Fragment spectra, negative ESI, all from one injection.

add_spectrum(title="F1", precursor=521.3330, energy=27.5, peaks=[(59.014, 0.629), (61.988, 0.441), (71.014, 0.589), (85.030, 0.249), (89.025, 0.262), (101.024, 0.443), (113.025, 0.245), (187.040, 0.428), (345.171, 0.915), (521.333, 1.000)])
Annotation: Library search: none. No formula scored well. By mass alone: 113.025 C5H5O3-, 101.024 C4H5O3-, 89.025 C3H5O3-, 85.030 C4H5O2-, 71.014 C3H3O2-, 59.014 C2H3O2-. Possible markers: 113.025 (hexuronic acid or hexose fragment), 89.025 (lactate).

add_spectrum(title="F2", precursor=521.2757, energy=27.5, peaks=[(59.014, 1.000, "C2H3O2-"), (71.014, 0.131, "C3H3O2-"), (85.030, 0.057, "C4H5O2-"), (89.024, 0.053, "C3H5O3-"), (101.024, 0.062, "C4H5O3-"), (113.025, 0.102, "C5H5O3-"), (149.009, 0.047, "C4H5O6-"), (247.097, 0.056, "C14H15O4-"), (461.255, 0.057, "C26H37O7- (loss of C2H4O2)"), (479.266, 0.047, "C26H39O8- (loss of C2H2O)")])
Annotation: Tentative composition C28H41O9-.

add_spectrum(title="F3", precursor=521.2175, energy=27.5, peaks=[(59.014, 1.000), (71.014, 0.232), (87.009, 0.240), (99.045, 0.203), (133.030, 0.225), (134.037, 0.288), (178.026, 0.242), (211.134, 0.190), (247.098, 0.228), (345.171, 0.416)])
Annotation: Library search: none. Tentative formulas, best first: C30H33O8- 0.56. If right, neutral C30H34O8, [M-H]-. Under C30H33O8-: peaks explained: 345.171 C20H25O5-, 247.098 C14H15O4-, 211.134 C12H19O3-, 133.030 C8H5O2-, 99.045 C5H7O2-, 87.009 C3H3O3-, 71.014 C3H3O2-, 59.014 C2H3O2-.

add_spectrum(title="F4", precursor=521.1296, energy=27.5, peaks=[(59.014, 1.000, "C2H3O2-"), (71.014, 0.243, "C3H3O2-"), (87.009, 0.419, "C3H3O3-"), (103.004, 0.274, "C3H3O4-"), (135.045, 0.736, "C8H7O2-"), (165.056, 0.494, "C9H9O3-"), (223.061, 0.810, "C11H11O5-"), (327.160, 0.288, "C20H23O4-"), (389.122, 0.391), (389.255, 0.264)])
Annotation: Tentative composition C24H25O13-.

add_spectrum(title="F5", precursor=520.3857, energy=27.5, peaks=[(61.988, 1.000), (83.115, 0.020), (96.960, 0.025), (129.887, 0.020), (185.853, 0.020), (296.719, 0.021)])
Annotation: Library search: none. Tentative formulas, best first: C27H54NO8- 0.61.

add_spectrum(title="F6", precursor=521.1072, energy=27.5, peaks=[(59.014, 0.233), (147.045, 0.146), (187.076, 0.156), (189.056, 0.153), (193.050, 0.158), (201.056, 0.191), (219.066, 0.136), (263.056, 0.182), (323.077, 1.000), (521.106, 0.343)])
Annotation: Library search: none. No formula scored well. By mass alone: 59.014 C2H3O2-.

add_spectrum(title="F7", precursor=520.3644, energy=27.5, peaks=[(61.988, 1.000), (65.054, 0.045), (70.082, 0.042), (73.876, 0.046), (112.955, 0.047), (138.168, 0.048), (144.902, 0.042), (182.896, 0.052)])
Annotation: Tentative composition C30H50NO6-.

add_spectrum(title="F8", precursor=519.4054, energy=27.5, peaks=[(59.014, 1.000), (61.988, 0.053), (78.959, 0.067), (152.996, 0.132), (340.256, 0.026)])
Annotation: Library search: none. Tentative formulas, best first: C32H55O5- 0.72. By mass alone: 59.014 C2H3O2-.

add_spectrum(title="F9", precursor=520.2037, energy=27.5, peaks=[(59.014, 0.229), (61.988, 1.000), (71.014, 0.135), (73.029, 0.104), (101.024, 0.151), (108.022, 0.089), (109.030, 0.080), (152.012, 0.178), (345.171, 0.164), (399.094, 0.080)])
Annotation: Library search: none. No formula scored well. By mass alone: 109.030 C6H5O2-, 101.024 C4H5O3-, 73.029 C3H5O2-, 71.014 C3H3O2-, 59.014 C2H3O2-.

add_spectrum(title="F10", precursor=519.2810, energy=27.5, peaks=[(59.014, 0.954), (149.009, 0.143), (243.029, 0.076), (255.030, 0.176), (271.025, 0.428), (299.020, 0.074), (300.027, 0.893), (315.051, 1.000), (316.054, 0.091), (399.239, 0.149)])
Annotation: Tentative composition C25H43O11-. Some main peaks are unassigned, so the spectrum may be mixed.

add_spectrum(title="F11", precursor=519.2447, energy=27.5, peaks=[(59.014, 1.000, "C2H3O2-"), (61.988, 0.164), (71.014, 0.402, "C3H3O2-"), (87.009, 0.181, "C3H3O3-"), (89.024, 0.179, "C3H5O3-"), (101.025, 0.239, "C4H5O3-"), (113.024, 0.196, "C5H5O3-"), (135.046, 0.232, "C8H7O2-"), (387.240, 0.342, "C20H35O7-"), (415.233, 0.239)])
Annotation: Tentative composition C24H39O12-.

add_spectrum(title="F12", precursor=519.1358, energy=27.5, peaks=[(109.030, 0.055, "C6H5O2-"), (149.061, 1.000, "C9H9O2-"), (191.071, 0.051, "C11H11O3-"), (193.050, 0.068, "C10H9O4-"), (237.040, 0.164, "C11H9O6-"), (295.083, 0.046, "C14H15O7-"), (313.093, 0.173, "C14H17O8-"), (339.072, 0.094), (399.093, 0.092), (519.135, 0.375, "precursor")])
Annotation: Tentative composition C21H27O15-.

add_spectrum(title="F13", precursor=519.1144, energy=27.5, peaks=[(243.030, 0.060, "C13H7O5-"), (255.030, 0.173), (271.025, 0.396), (272.030, 0.038), (299.020, 0.086), (300.027, 0.968, "C15H8O7-•"), (301.031, 0.063), (315.051, 1.000, "C16H11O7-"), (316.055, 0.087), (519.114, 0.206, "precursor")])
Annotation: Tentatively COc1cc(-c2oc3cc(O)cc(O)c3c(=O)c2OC2OC(CO)C(O)C(OC(C)=O)C2O)ccc1O or a related isomer (C24H24O13, [M-H]-).

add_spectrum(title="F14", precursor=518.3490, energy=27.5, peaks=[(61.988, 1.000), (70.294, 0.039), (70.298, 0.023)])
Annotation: Tentative composition C30H48NO6-.

add_spectrum(title="F15", precursor=518.1880, energy=27.5, peaks=[(59.014, 0.589, "C2H3O2-"), (61.988, 1.000), (71.014, 0.130, "C3H3O2-"), (73.029, 0.133, "C3H5O2-"), (101.024, 0.147, "C4H5O3-"), (113.025, 0.088, "C5H5O3-"), (128.036, 0.101, "C5H6NO3-"), (143.046, 0.138), (299.020, 0.111), (306.077, 0.288)])
Annotation: Tentative composition C22H32NO13-.

add_spectrum(title="F16", precursor=518.1668, energy=27.5, peaks=[(59.014, 0.182, "C2H3O2-"), (117.035, 0.156, "C8H5O-"), (123.045, 0.150, "C7H7O2-"), (135.045, 0.653, "C8H7O2-"), (145.029, 0.739, "C9H5O2-"), (179.035, 0.477, "C9H7O4-"), (210.077, 1.000, "C10H12NO4-"), (307.082, 0.343), (372.130, 0.687), (518.166, 0.343, "precursor")])
Annotation: Tentative composition C25H28NO11-.

add_spectrum(title="F17", precursor=517.3899, energy=27.5, peaks=[(59.014, 1.000, "C2H3O2-"), (61.988, 0.055), (78.959, 0.021), (152.996, 0.037)])
Annotation: Tentative composition C32H53O5-.

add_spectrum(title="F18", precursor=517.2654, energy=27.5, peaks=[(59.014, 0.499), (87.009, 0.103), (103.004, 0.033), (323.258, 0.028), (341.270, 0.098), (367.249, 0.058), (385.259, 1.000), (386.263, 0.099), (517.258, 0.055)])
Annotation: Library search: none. No formula scored well. By mass alone: 87.009 C3H3O3-, 59.014 C2H3O2-.

add_spectrum(title="F19", precursor=517.1198, energy=27.5, peaks=[(134.037, 0.185, "C8H6O2-•"), (149.024, 0.192, "C8H5O3-"), (149.061, 0.125, "C9H9O2-"), (161.025, 0.142, "C9H5O3-"), (164.048, 0.204, "C9H8O3-•"), (193.014, 0.115, "C9H5O5-"), (193.051, 0.338, "C10H9O4-"), (208.038, 0.349, "C10H8O5-•"), (223.061, 1.000, "C11H11O5-"), (385.114, 0.307, "C17H21O10-")])
Annotation: Tentative composition C21H25O15-.

add_spectrum(title="F20", precursor=517.1562, energy=27.5, peaks=[(59.014, 0.153, "C2H3O2-"), (71.014, 0.113, "C3H3O2-"), (132.022, 0.156), (134.037, 0.622, "C8H6O2-•"), (160.017, 0.750), (175.040, 1.000, "C10H7O3-"), (193.050, 0.885, "C10H9O4-"), (235.061, 0.291, "C12H11O5-"), (295.082, 0.108), (517.156, 0.613, "precursor")])
Annotation: Tentatively COc1cc(C=CC(=O)OCC2OC(CO)(OC3OC(CO)C(O)C(O)C3O)C(O)C2O)ccc1O or a related isomer (C22H30O14, [M-H]-). Likely class: Cinnamic acids and derivatives.
Possible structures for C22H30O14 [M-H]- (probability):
- Arillatose B, COc1cc(C=CC(=O)OCC2OC(OC3(CO)OC(CO)C(O)C3O)C(O)C(O)C2O)ccc1O 0.16
- COc1cc(C=CC(=O)OCC2OC(CO)(OC3OC(CO)C(O)C(O)C3O)C(O)C2O)ccc1O 0.07
- other 0.77

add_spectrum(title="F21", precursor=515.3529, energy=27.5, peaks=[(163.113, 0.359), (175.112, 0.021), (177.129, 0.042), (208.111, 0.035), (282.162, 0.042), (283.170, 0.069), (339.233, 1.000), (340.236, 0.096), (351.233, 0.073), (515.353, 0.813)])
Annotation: C35H47O3-; most likely C35H48O3 as [M-H]-. No structure assigned.

add_spectrum(title="F22", precursor=515.3741, energy=27.5, peaks=[(59.014, 1.000, "C2H3O2-"), (61.988, 0.026), (87.009, 0.027), (152.996, 0.029), (277.219, 0.025), (278.222, 0.023), (279.225, 0.020), (325.146, 0.029)])
Annotation: Tentative composition C32H51O5-.

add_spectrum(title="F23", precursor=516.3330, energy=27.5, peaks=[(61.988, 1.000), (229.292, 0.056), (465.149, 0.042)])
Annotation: Tentative composition C30H46NO6-.

add_spectrum(title="F24", precursor=517.0989, energy=27.5, peaks=[(59.014, 0.447, "C2H3O2-"), (71.014, 0.106, "C3H3O2-"), (133.030, 0.180, "C8H5O2-"), (135.009, 0.076), (135.045, 0.125, "C8H7O2-"), (179.035, 0.084, "C9H7O4-"), (181.087, 0.169, "C10H13O3-"), (268.038, 0.168, "C15H8O5-•"), (269.045, 1.000, "C15H9O5-"), (473.109, 0.417, "C23H21O11- (loss of CO2)")])
Annotation: Tentatively O=C(O)CC(=O)OCC1OC(Oc2cc(O)c3c(=O)cc(-c4ccc(O)cc4)oc3c2)C(O)C(O)C1O or a related isomer (C24H22O13, [M-H]-).

add_spectrum(title="F25", precursor=515.2502, energy=27.5, peaks=[(59.014, 0.142, "C2H3O2-"), (61.988, 0.035), (71.014, 0.033), (87.009, 0.096, "C3H3O3-"), (112.988, 0.030), (171.102, 0.036), (339.254, 0.040), (353.140, 0.047), (383.244, 1.000, "C21H35O6-"), (384.247, 0.088)])
Annotation: Tentative composition C25H39O11-.

add_spectrum(title="F26", precursor=515.2856, energy=27.5, peaks=[(59.014, 0.517, "C2H3O2-"), (71.014, 0.031), (85.030, 0.022), (113.025, 0.029), (121.102, 0.082, "C9H13-"), (171.103, 0.159, "C9H15O3-"), (275.201, 0.326, "C18H27O2-"), (276.205, 0.033), (293.212, 1.000, "C18H29O3-"), (294.216, 0.074)])
Annotation: C26H43O10-; most likely C24H40O8 as [M+CH3COO]-. No structure assigned. Likely class: Fatty Acyls.

add_spectrum(title="F27", precursor=515.1403, energy=27.5, peaks=[(109.030, 0.243, "C6H5O2-"), (135.045, 1.000, "C8H7O2-"), (149.061, 0.396, "C9H9O2-"), (189.056, 0.147, "C11H9O3-"), (207.066, 0.119, "C11H11O4-"), (221.045, 0.215, "C11H9O5-"), (231.066, 0.167, "C13H11O4-"), (235.061, 0.181, "C12H11O5-"), (239.056, 0.129, "C11H11O6-"), (249.077, 0.097, "C13H13O5-")])
Annotation: Tentative composition C22H27O14-.

add_spectrum(title="F28", precursor=515.1195, energy=27.5, peaks=[(59.014, 0.470, "C2H3O2-"), (61.988, 0.150), (112.988, 0.987, "C4HO4-"), (119.050, 1.000, "C8H7O-"), (145.029, 0.418, "C9H5O2-"), (147.045, 0.221, "C9H7O2-"), (163.040, 0.682, "C9H7O3-"), (175.040, 0.177, "C10H7O3-"), (203.035, 0.667, "C11H7O4-"), (277.035, 0.620, "C13H9O7-")])
Annotation: Tentative composition C25H23O12-.

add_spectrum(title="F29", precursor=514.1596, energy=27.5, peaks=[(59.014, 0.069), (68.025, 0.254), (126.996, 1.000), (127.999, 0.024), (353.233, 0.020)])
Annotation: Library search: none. No formula scored well. By mass alone: 68.025 C2H2N3-, 59.014 C2H3O2-.

add_spectrum(title="F30", precursor=513.1250, energy=27.5, peaks=[(113.024, 0.083, "C5H5O3-"), (113.996, 0.175, "C4H2O4-•"), (115.004, 0.097, "C4H3O4-"), (134.037, 0.201, "C8H6O2-•"), (174.017, 0.186, "C6H6O6-•"), (177.019, 0.177, "C9H5O4-"), (193.050, 0.110, "C10H9O4-"), (277.056, 0.378, "C10H13O9-"), (337.077, 0.819), (513.124, 1.000, "precursor")])
Annotation: C22H25O14-; most likely C22H26O14 as [M-H]-. No structure assigned.

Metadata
Source given for the study: Pterocarpus macrocarpus
Instrument: Q Exactive
Study: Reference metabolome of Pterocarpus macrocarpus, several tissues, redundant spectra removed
